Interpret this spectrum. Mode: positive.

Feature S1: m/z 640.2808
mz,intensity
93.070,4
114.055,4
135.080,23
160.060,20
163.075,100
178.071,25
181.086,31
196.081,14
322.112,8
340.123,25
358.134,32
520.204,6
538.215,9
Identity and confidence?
C27H46NO16+; most likely C27H45NO16 as [M+H]+. No structure assigned. Class: Prenol lipids. Observed at 3.9 min.
Peaks:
- 538.215 C22H36NO14+
- 520.204 C22H34NO13+
- 196.081 C6H14NO6+
- 181.086 C10H13O3+
- 178.071 C6H12NO5+
- 163.075 C10H11O2+
- 160.060 C6H10NO4+
- 135.080 C9H11O+
- 114.055 C5H8NO2+
- 93.070 C7H9+

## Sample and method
Source: Valeriana officinalis
Acquired on: Orbitrap Fusion
Setting: botanical garden, adult live plants
Material: leaf
Study: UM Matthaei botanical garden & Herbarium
